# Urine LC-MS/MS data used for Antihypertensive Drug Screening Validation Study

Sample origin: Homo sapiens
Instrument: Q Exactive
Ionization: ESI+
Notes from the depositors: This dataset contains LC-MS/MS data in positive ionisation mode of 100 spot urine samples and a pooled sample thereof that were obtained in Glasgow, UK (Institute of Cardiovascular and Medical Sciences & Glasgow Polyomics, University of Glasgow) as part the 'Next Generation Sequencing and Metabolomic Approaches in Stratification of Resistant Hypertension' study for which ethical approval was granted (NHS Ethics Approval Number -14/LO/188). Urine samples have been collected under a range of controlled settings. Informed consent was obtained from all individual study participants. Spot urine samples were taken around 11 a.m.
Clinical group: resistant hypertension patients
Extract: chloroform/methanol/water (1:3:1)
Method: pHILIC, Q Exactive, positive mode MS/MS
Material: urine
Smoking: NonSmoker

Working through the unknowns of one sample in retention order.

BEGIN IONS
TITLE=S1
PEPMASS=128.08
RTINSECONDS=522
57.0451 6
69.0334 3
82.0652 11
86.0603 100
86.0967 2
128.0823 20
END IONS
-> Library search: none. Formula: undetermined. Small ions: 82.0652 C5H8N+.

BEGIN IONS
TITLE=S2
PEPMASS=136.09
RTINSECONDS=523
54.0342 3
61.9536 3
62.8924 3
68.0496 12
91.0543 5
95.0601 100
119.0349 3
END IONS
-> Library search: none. Formula: undetermined. Small ions: 91.0543 C7H7+.

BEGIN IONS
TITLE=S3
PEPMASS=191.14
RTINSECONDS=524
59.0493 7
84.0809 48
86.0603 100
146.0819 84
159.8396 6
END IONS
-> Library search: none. Formula: undetermined. Small ions: 86.0603 C4H8NO+, 84.0809 C5H10N+, 59.0493 C3H7O+. Commonly read as 84.0809 (lysine or pipecolate immonium), though other structures fit.

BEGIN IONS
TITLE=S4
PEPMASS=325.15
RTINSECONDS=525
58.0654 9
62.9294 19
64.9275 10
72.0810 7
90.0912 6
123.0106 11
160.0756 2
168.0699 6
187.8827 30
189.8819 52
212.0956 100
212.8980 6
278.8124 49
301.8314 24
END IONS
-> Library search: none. Formula: undetermined. Small ions: 90.0912 C4H12NO+, 72.0810 C4H10N+, 58.0654 C3H8N+.

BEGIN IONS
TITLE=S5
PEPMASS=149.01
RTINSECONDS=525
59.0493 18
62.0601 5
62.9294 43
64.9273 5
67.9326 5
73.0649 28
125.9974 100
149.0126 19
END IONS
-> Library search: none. Formula: undetermined.

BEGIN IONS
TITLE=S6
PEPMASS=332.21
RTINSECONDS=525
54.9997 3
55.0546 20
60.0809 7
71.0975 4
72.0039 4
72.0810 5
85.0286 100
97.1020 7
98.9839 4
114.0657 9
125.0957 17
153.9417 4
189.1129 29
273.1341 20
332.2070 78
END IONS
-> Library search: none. Formula: undetermined. Small ions: 125.0957 C8H13O+, 114.0657 C4H8N3O+, 85.0286 C4H5O2+, 60.0809 C3H10N+, 55.0546 C4H7+. Commonly read as 85.0286 (the acylcarnitine marker), though other structures fit.

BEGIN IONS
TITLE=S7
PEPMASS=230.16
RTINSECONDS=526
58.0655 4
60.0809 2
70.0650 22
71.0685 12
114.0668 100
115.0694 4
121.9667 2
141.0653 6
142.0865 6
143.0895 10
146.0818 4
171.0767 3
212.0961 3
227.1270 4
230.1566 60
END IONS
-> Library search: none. Formula: undetermined. Small ions: 141.0653 C6H9N2O2+.

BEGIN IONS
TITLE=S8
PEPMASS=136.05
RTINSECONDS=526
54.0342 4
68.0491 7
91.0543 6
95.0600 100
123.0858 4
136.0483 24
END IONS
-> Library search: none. Formula: undetermined. Small ions: 91.0543 C7H7+, 68.0491 C4H6N+.

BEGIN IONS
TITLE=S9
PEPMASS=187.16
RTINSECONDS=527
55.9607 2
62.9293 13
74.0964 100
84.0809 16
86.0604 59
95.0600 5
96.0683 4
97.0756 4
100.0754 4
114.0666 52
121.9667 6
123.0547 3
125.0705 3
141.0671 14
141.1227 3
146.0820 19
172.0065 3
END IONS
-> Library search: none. Formula: undetermined.

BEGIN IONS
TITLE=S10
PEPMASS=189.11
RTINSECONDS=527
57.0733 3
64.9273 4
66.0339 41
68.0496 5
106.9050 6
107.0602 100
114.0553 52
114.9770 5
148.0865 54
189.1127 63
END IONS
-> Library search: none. Formula: undetermined. Small ions: 114.0553 C5H8NO2+, 107.0602 C6H7N2+, 66.0339 C4H4N+.

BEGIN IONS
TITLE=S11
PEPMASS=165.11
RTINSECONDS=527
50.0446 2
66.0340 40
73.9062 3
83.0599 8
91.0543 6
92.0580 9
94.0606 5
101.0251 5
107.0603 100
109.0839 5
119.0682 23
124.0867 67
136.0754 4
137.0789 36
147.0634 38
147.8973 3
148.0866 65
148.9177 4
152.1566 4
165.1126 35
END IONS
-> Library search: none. Formula: undetermined. Small ions: 83.0599 C4H7N2+.

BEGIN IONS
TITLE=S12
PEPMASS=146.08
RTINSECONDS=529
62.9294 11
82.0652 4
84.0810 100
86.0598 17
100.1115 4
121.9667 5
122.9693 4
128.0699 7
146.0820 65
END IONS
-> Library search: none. Formula: undetermined. Small ions: 86.0598 C4H8NO+, 84.0810 C5H10N+. Commonly read as 84.0810 (lysine or pipecolate immonium), though other structures fit.

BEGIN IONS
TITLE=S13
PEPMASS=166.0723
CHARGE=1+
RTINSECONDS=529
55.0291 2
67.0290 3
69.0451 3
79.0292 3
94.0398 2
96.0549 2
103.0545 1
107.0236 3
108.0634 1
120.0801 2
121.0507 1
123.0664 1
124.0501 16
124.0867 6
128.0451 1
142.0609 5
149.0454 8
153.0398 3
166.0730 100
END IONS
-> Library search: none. Formula: undetermined. Small ions: 149.0454 C6H5N4O+, 124.0501 C5H6N3O+, 121.0507 C5H5N4+, 94.0398 C4H4N3+, 79.0292 C4H3N2+, 69.0451 C3H5N2+, 67.0290 C3H3N2+, 55.0291 C2H3N2+.

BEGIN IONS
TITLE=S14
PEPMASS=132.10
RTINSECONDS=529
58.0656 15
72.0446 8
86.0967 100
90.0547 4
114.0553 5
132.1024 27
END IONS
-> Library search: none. Formula: undetermined. Small ions: 72.0446 C3H6NO+, 58.0656 C3H8N+.

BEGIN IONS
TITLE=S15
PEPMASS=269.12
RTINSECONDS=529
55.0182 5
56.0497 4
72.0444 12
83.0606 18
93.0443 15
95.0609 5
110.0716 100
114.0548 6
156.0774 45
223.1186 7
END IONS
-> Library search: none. Formula: undetermined. Small ions: 114.0548 C5H8NO2+, 110.0716 C5H8N3+. Commonly read as 110.0716 (histidine immonium), though other structures fit.
